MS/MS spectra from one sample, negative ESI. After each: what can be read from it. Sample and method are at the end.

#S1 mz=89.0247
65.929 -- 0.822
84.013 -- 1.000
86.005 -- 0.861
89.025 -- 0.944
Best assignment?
Ion formula C3H5O3-; adduct and structure open. Some main peaks are unassigned, so the spectrum may be mixed. Retention 59.9 min. Energy setting: 37.

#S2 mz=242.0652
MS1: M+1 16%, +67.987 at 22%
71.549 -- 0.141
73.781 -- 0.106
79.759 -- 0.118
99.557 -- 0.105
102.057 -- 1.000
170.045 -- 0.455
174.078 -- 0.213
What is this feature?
Ion C8H13NNaO6-, likely [M-H+HCOONa]- of C7H13NO4; structure open. Likely class: Carboxylic acids and derivatives. Another ion of the same compound would help confirm this. Retention 60.0 min. Energy setting: 37.
Assigned peaks: m/z 174.078 C7H12NO4- (loss of CHNaO2); m/z 170.045 C5H9NNaO4- (loss of C3H4O2); m/z 102.057 C4H8NO2- (loss of C4H5NaO4)

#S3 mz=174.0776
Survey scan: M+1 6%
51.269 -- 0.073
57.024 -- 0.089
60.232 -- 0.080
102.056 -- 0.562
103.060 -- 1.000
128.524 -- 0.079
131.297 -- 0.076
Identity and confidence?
Ion C7H12NO4-, likely [M-H]- of C7H13NO4; structure open. Some main peaks are unassigned, so the spectrum may be mixed. Retention 60.0 min. Energy setting: 37.

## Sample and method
Organism: Mus musculus
Acquired on: Thermo Q Exactive Plus Orbitrap
Sample: genotype: wild type; treatment: 5 mM glutamine resupply after glutamine-free medium; material: primary hepatocytes; time: 60 min after glutamine; chromatography: Other; HILICpak VT50 2D column (150 mm x 2.0 mm, 5 µm particle size, Shodex, Japan)
Title: GLS2KO vs WT mouse hepatocytes
